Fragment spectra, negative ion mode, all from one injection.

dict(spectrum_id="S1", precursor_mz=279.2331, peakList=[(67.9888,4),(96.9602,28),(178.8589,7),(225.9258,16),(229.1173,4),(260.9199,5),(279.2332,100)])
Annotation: Tentative composition C18H31O2-. Observed at 6.9 min. CE 40.

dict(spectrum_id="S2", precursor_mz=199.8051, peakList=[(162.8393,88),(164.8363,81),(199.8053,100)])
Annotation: Reads as inorganic or metal-containing ion. A better scan would help confirm this. Confidence 0.78. Observed at 6.9 min. CE 40.

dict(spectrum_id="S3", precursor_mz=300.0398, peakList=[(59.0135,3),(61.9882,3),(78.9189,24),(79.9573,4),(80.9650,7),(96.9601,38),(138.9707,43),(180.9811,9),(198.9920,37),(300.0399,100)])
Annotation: Tentatively N-Acetylglucosamine 6-sulfate, CC(=O)NC1C(O)OC(COS(=O)(=O)O)C(O)C1O (C8H15NO9S, [M-H]-). Confidence 0.70. Observed at 6.9 min. CE 40.
Annotated peaks: m/z 59.0135 C2H3O2- | m/z 80.9650 HO3S- | m/z 96.9601 HO4S- | m/z 138.9707 C2H3O5S- | m/z 180.9811 C4H5O6S- | m/z 198.9920 C4H7O7S- | m/z 300.0399 precursor
Ranked candidates for C8H15NO9S [M-H]-: N-Acetylglucosamine 6-sulfate, CC(=O)NC1C(O)OC(COS(=O)(=O)O)C(O)C1O (0.70) | N-Acetylgalactosamine 6-sulfate, CC(=O)NC(C=O)C(O)C(O)C(O)COS(=O)(=O)O (0.03) | other (0.27)

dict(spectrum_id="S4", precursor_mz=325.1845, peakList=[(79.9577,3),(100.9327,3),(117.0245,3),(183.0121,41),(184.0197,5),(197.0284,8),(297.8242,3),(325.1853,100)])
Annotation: Tentatively 4-dodecan-6-ylbenzenesulfonic acid, CCCCCCC(CCCCC)c1ccc(S(=O)(=O)O)cc1 or a related isomer (C18H30O3S, [M-H]-). Class: Benzene and substituted derivatives. Confidence 0.52. Observed at 6.8 min. CE 40.
Annotated peaks: m/z 183.0121 C8H7O3S- | m/z 184.0197 C8H8O3S-• | m/z 197.0284 C9H9O3S- | m/z 325.1853 precursor
Ranked candidates for C18H30O3S [M-H]-: 4-dodecan-3-ylbenzenesulfonic acid, CCCCCCCCCC(CC)c1ccc(S(=O)(=O)O)cc1 (0.30) | 4-dodecan-2-ylbenzenesulfonic acid, CCCCCCCCCCC(C)c1ccc(S(=O)(=O)O)cc1 (0.09) | 4-dodecan-6-ylbenzenesulfonic acid, CCCCCCC(CCCCC)c1ccc(S(=O)(=O)O)cc1 (0.03) | 4-(4,6,8-trimethylnonan-3-yl)benzenesulfonic acid, CCC(c1ccc(S(=O)(=O)O)cc1)C(C)CC(C)CC(C)C (0.03) | other (0.55)

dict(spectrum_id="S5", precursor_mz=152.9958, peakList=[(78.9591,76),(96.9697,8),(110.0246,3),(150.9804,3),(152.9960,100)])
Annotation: Reads as inorganic or metal-containing ion. Confidence 0.80. Observed at 6.9 min. CE 40.

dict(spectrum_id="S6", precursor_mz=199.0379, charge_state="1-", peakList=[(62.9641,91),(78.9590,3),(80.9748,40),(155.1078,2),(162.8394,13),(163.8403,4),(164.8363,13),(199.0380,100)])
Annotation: Likely formula C5H13O6P ([M-H]-, ion C5H12O6P-). Confidence 0.73. Observed at 6.7 min. CE 40.
Annotated peaks: m/z 80.9748 H2O3P- | m/z 199.0380 precursor
Ranked candidates for C5H13O6P [M-H]-: OCC(CO)(CO)COP(O)O (0.18) | [(2R,3S)-2,3,4-trihydroxypentyl] dihydrogen phosphite, CC(O)C(O)C(O)COP(O)O (0.06) | other (0.76)

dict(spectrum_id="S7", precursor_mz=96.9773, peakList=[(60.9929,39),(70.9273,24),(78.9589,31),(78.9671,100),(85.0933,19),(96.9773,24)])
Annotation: Reads as inorganic or metal-containing ion. Confidence 0.65. The spectrum may be mixed. Observed at 6.7 min. CE 40.

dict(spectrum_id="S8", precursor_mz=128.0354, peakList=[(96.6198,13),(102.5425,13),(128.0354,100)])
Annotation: The ion is C5H6NO3-. May be an in-source fragment. Observed at 6.8 min. CE 40.

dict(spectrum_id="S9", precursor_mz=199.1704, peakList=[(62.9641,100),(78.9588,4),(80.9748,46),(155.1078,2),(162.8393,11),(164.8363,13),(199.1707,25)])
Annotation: Likely formula C12H24O2 ([M-H]-, ion C12H23O2-). Much of the strong signal is not assigned to this ion. The spectrum may be mixed. Observed at 6.8 min. CE 40.

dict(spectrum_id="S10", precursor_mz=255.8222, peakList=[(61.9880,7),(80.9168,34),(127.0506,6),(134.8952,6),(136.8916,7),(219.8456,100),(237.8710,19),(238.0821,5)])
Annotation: Reads as inorganic or metal-containing ion. Confidence 0.80. The spectrum may be mixed. Observed at 6.7 min. CE 40.

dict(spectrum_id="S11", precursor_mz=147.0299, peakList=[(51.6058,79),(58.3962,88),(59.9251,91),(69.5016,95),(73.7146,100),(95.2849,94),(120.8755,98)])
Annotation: Tentative composition C5H7O5-. A better scan would help confirm this. Much of the strong signal is not assigned to this ion. Observed at 6.9 min. CE 40.

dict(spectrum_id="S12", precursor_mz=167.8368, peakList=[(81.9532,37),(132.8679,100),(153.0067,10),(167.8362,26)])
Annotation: Reads as inorganic or metal-containing ion. Confidence 0.80. The spectrum may be mixed. Observed at 6.9 min. CE 40.

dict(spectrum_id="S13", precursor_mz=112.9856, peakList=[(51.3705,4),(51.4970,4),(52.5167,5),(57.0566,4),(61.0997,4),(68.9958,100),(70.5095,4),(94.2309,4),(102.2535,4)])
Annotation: Likely Trifluoroacetic acid, O=C(O)C(F)(F)F (C2HF3O2, [M-H]-). A better scan would help confirm this. Confidence 0.76. Observed at 6.8 min. CE 40.
Annotated peaks: m/z 68.9958 CF3- (loss of CO2)
Ranked candidates for C2HF3O2 [M-H]-: Trifluoroacetic acid, O=C(O)C(F)(F)F (0.76) | other (0.24)

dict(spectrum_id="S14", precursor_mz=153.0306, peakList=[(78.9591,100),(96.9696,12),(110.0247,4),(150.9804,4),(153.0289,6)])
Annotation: The ion is C6H5N2O3-. May be an in-source fragment. The spectrum may be mixed. Observed at 6.9 min. CE 40.

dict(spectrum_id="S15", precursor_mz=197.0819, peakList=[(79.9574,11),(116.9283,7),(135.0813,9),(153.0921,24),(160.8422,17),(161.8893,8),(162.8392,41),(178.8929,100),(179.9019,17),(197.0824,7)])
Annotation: Likely formula C10H14O4 ([M-H]-, ion C10H13O4-). The spectrum may be mixed. Observed at 6.9 min. CE 40.

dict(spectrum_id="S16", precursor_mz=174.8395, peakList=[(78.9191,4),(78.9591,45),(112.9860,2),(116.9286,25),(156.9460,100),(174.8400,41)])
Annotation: Reads as inorganic or metal-containing ion. Confidence 0.65. The spectrum may be mixed. Observed at 6.7 min. CE 40.

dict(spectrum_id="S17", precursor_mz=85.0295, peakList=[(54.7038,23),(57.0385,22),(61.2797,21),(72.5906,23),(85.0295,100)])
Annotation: The ion is C4H5O2-. A better scan would help confirm this. Observed at 6.9 min. CE 40.

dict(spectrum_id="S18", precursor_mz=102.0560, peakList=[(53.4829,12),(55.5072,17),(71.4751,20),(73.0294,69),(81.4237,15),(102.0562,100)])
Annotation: Likely formula C4H9NO2 ([M-H]-, ion C4H8NO2-). A better scan would help confirm this. Confidence 0.84. Observed at 6.8 min. CE 40.
Annotated peaks: m/z 73.0294 C3H5O2- (loss of CH3N) | m/z 102.0562 precursor
Ranked candidates for C4H9NO2 [M-H]-: 3-aminoisobutanoic acid, CC(CN)C(=O)O (0.11) | other (0.89)

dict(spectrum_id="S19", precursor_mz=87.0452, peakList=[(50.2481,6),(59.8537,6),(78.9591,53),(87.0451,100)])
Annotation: The ion is C4H7O2-. Another ion of the same compound would help confirm this. Observed at 6.8 min. CE 40.

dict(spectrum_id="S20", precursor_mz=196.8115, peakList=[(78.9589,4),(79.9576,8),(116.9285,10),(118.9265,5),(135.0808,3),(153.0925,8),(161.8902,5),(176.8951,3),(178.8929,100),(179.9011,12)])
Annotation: Reads as inorganic or metal-containing ion. Confidence 0.65. Observed at 6.9 min. CE 40.

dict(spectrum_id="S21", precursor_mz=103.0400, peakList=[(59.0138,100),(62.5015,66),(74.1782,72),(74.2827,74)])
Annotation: Tentative composition C4H7O3-. Another ion of the same compound would help confirm this. Much of the strong signal is not assigned to this ion. Observed at 6.9 min. CE 40.

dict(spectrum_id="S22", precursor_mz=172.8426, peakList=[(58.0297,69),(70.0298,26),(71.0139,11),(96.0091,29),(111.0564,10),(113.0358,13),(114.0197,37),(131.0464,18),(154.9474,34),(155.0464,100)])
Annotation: No confident match or formula. The spectrum may be mixed. Observed at 6.9 min. CE 40.

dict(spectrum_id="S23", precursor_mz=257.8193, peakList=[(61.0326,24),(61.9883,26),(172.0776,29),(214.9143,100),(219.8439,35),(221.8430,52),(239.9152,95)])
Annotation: Reads as inorganic or metal-containing ion. Confidence 0.80. Observed at 6.7 min. CE 40.

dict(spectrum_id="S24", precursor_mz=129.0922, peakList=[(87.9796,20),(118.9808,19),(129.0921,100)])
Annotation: The ion is C7H13O2-. A better scan would help confirm this. The spectrum may be mixed. Observed at 6.8 min. CE 40.

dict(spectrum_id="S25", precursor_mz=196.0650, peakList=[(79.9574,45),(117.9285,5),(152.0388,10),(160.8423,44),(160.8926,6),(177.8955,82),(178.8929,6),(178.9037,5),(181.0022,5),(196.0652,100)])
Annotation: The ion is C6H14NO4S-. The spectrum may be mixed. Observed at 6.9 min. CE 40.

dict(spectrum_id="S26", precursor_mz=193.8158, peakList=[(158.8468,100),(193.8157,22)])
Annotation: Reads as inorganic or metal-containing ion. Confidence 0.65. Observed at 6.9 min. CE 40.

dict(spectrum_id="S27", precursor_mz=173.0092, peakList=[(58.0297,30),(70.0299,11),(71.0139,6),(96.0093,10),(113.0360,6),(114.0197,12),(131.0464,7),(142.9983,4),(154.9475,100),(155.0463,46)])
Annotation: Likely formula C6H6O6 ([M-H]-, ion C6H5O6-). Much of the strong signal is not assigned to this ion. The spectrum may be mixed. Observed at 6.8 min. CE 40.

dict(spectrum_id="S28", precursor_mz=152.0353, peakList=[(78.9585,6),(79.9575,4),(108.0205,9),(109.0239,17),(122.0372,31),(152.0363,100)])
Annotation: Likely formula C7H7NO3 ([M-H]-, ion C7H6NO3-). Observed at 6.7 min. CE 40.

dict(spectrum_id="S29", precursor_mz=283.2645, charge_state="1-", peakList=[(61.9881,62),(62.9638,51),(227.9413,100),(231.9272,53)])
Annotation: Tentative composition C18H35O2-. Much of the strong signal is not assigned to this ion. Observed at 6.8 min. CE 40.

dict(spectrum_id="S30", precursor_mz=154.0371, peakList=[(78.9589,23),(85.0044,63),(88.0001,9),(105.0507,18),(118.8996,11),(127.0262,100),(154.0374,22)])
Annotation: Likely formula C4H5N5O2 ([M-H]-, ion C4H4N5O2-). Confidence 0.75. The spectrum may be mixed. Observed at 6.8 min. CE 40.
Annotated peaks: m/z 85.0044 C2HN2O2- (loss of C2H3N3) | m/z 154.0374 precursor
Ranked candidates for C4H5N5O2 [M-H]-: 2,4-diamino-5-nitroso-1H-pyrimidin-6-one, Nc1nc(N)c(N=O)c(=O)[nH]1 (0.12) | other (0.88)

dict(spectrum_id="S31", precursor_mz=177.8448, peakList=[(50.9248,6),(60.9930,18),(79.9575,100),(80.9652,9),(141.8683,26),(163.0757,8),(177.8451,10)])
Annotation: Reads as inorganic or metal-containing ion. Confidence 0.65. Observed at 6.7 min. CE 40.

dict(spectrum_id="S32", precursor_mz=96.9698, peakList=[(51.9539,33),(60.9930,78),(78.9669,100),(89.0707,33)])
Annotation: Tentative composition CH2ClO3-. Much of the strong signal is not assigned to this ion. Observed at 6.8 min. CE 40.

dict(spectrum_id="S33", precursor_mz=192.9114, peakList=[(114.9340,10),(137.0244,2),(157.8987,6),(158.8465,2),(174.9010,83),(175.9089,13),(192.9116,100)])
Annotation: Reads as inorganic or metal-containing ion. Confidence 0.80. Observed at 6.9 min. CE 40.

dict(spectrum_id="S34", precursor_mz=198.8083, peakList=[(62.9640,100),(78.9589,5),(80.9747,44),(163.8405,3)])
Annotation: Reads as inorganic or metal-containing ion. Confidence 0.80. The spectrum may be mixed. Observed at 6.7 min. CE 40.

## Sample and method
Mass spectrometer: Thermo Q Exactive HF-X Orbitrap
Sample: run type: pooled QC; method: negative ion data-dependent MS/MS; material: Blood (serum); chromatography: HILIC; SeQuant ZIC- pHILIC (150 x 2.1mm,5um)
Dataset: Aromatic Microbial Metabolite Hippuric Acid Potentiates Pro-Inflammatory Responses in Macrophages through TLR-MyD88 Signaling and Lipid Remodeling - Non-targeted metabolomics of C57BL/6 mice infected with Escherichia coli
